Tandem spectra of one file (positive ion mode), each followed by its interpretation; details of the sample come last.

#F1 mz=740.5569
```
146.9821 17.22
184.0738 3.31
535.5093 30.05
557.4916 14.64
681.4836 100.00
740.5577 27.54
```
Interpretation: A weak lead: PC O-32:1, C40H80NO7P, [M+Na]+. Estimated probability 0.55. It comes off at 55.0 min.
Peaks:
- 146.9821: C2H5NaO4P+
- 535.5093: C35H67O3+
- 681.4836: C37H71NaO7P+ (C3H9N lost)
- 740.5577: C40H80NNaO7P+ precursor

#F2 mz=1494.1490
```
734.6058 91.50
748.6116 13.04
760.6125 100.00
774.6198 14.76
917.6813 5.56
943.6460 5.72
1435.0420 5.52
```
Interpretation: Ion formula probably C80H164N2NaO16P2+. Another ion of the same compound would help confirm this. Some main peaks are unassigned, so the spectrum may be mixed. It comes off at 55.1 min.

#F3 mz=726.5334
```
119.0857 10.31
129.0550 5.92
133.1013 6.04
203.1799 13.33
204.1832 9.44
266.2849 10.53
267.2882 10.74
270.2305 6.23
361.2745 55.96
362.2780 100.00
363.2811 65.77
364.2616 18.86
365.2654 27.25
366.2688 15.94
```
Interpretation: Ion formula probably C41H75NO7P+. The selected precursor is its M+2 isotope peak. Estimated probability 0.78. It comes off at 55.3 min.

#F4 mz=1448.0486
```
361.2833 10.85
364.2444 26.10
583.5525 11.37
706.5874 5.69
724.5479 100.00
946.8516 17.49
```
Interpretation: Ion formula probably C82H149N2O14P2+. Another ion of the same compound would help confirm this. Some main peaks are unassigned, so the spectrum may be mixed. It comes off at 55.4 min.

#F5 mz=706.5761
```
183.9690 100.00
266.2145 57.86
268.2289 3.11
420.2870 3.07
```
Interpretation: Ion formula probably C39H81NO7P+. A better scan would help confirm this. It comes off at 55.4 min.

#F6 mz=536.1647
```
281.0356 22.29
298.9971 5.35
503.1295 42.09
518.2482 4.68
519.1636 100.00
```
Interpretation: Reads as siloxane background ion. A better scan would help confirm this. Estimated probability 0.93. It comes off at 55.4 min.

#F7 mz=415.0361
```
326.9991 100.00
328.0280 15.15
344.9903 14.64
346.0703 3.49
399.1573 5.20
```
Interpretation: Reads as inorganic or metal-containing ion. A better scan would help confirm this. Estimated probability 0.78. It comes off at 55.5 min.

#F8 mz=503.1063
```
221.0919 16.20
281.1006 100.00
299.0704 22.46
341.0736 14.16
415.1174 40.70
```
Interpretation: Reads as siloxane background ion. A better scan would help confirm this. Estimated probability 0.93. It comes off at 55.5 min.

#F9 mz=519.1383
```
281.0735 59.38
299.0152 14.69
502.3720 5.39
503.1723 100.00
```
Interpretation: Reads as siloxane background ion. A better scan would help confirm this. Estimated probability 0.93. It comes off at 55.5 min.

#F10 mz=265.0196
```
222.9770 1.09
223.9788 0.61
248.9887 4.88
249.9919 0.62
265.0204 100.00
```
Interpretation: Reads as inorganic or metal-containing ion. Estimated probability 0.80. It comes off at 55.6 min.

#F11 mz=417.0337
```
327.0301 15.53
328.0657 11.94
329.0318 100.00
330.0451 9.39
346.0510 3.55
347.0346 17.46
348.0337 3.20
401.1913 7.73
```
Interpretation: Reads as inorganic or metal-containing ion. A better scan would help confirm this. Estimated probability 0.78. It comes off at 55.6 min.

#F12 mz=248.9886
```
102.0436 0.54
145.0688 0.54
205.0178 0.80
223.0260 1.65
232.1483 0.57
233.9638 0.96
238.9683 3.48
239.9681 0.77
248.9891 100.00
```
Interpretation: Reads as inorganic or metal-containing ion. A better scan would help confirm this. Estimated probability 0.65. It comes off at 55.6 min.

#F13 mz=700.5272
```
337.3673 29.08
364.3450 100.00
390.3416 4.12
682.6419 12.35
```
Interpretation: Ion formula probably C39H75NO7P+. A better scan would help confirm this. Some main peaks are unassigned, so the spectrum may be mixed. It comes off at 55.6 min.

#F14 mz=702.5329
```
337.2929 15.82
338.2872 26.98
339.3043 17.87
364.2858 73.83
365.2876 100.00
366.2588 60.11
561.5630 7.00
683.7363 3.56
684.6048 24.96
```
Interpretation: Ion formula probably C39H75NO7P+. The selected precursor is its M+2 isotope peak. It comes off at 55.8 min.

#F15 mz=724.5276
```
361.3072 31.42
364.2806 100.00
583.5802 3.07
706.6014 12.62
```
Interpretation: Ion formula probably C41H75NO7P+. A better scan would help confirm this. It comes off at 55.9 min.

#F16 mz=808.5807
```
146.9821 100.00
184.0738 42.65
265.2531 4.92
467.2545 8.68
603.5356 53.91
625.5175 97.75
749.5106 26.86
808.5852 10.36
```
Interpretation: A weak lead: PC 36:2, C44H84NO8P, [M+Na]+. A better scan would help confirm this. Estimated probability 0.55. It comes off at 55.9 min.
Peaks:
- 146.9821: C2H5NaO4P+
- 265.2531: C18H33O+
- 467.2545: C23H41NaO6P+
- 603.5356: C39H71O4+
- 749.5106: C41H75NaO8P+ (C3H9N lost)
- 808.5852: C44H84NNaO8P+ precursor

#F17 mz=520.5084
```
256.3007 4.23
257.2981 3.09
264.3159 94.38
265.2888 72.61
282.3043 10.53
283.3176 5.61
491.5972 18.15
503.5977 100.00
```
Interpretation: Ion formula probably C34H66NO2+. Some main peaks are unassigned, so the spectrum may be mixed. It comes off at 55.9 min.

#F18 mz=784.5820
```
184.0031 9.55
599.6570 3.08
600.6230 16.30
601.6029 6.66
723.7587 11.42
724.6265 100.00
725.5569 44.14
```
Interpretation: Ion formula probably C44H83NO8P+. A better scan would help confirm this. Some main peaks are unassigned, so the spectrum may be mixed. It comes off at 56.0 min.

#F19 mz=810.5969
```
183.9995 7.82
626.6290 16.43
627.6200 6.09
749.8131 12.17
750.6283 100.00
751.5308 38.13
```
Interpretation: The ion is C46H85NO8P+. A better scan would help confirm this. It comes off at 56.0 min.

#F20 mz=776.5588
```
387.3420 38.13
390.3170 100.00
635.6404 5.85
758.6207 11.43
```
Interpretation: A weak lead: PE 40:5, C45H80NO8P, [M+H-H2O]+. A better scan would help confirm this. Estimated probability 0.67. It comes off at 56.0 min.
Peaks:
- 390.3170: C28H40N+

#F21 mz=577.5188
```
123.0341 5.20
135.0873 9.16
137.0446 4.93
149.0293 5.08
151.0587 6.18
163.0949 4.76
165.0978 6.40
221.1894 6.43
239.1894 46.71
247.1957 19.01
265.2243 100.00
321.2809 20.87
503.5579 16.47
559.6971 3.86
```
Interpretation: Ion formula probably C37H69O4+. It comes off at 56.0 min.

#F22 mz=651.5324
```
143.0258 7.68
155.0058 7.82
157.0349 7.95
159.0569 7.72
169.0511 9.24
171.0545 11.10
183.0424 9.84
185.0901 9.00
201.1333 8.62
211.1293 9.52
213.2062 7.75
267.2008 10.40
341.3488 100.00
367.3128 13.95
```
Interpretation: The ion is C43H71O4+. A better scan would help confirm this. Some main peaks are unassigned, so the spectrum may be mixed. It comes off at 56.3 min.

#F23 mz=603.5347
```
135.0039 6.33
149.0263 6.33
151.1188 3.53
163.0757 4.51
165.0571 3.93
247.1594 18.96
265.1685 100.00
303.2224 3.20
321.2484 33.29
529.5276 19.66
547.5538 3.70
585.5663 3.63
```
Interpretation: The ion is C39H71O4+. A better scan would help confirm this. Some main peaks are unassigned, so the spectrum may be mixed. It comes off at 56.4 min.

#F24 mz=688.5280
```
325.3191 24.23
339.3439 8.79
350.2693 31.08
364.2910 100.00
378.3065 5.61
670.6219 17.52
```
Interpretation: The ion is C38H75NO7P+. A better scan would help confirm this. It comes off at 56.4 min.

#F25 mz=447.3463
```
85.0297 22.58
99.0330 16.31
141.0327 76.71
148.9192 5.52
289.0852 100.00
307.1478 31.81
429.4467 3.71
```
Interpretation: Ion formula probably C28H47O4+. A better scan would help confirm this. Some main peaks are unassigned, so the spectrum may be mixed. It comes off at 56.5 min.

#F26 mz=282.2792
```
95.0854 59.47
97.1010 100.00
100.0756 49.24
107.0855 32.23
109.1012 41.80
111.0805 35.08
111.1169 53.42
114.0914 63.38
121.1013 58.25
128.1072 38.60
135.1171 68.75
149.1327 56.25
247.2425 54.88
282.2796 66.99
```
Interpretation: A weak lead: FA 18:1 amide, C18H35NO, [M+H]+. Estimated probability 0.62. It comes off at 56.6 min.
Peaks:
- 95.0854: C7H11+ (C11H25NO lost)
- 97.1010: C7H13+ (C11H23NO lost)
- 100.0756: C5H10NO+ (C13H26 lost)
- 107.0855: C8H11+ (C10H25NO lost)
- 109.1012: C8H13+ (C10H23NO lost)
- 111.0805: C7H11O+ (C11H25N lost)
- 111.1169: C8H15+ (C10H21NO lost)
- 114.0914: C6H12NO+ (C12H24 lost)
- 121.1013: C9H13+ (C9H23NO lost)
- 128.1072: C7H14NO+ (C11H22 lost)
- 135.1171: C10H15+ (C8H21NO lost)
- 149.1327: C11H17+ (C7H19NO lost)
- 247.2425: C18H31+ (H2O + NH3 lost)
- 282.2796: C18H36NO+ precursor

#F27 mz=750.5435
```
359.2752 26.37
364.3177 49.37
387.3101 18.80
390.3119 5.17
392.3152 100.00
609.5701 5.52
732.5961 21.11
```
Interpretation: Ion formula probably C43H77NO7P+. A better scan would help confirm this. Estimated probability 0.72. It comes off at 56.6 min.
Peaks:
- 359.2752: C27H35+
- 392.3152: C24H42NO3+

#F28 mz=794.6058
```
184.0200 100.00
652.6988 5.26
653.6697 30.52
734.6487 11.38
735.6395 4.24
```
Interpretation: Ion formula probably C46H85NO7P+. A better scan would help confirm this. Some main peaks are unassigned, so the spectrum may be mixed. It comes off at 56.7 min.

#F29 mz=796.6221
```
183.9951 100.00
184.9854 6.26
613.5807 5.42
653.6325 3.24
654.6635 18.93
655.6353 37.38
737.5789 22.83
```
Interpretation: Ion formula probably C46H87NO7P+. A better scan would help confirm this. Estimated probability 0.71. It comes off at 56.8 min.
Peaks:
- 184.9854: C3H6O7P+

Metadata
Species: Homo sapiens
Acquired on: LTQ Orbitrap Velos
Time: 12 hours
Method: lipidomics, positive mode
Material: Calu-3 2B4 cells
Treatment: mock infection
Data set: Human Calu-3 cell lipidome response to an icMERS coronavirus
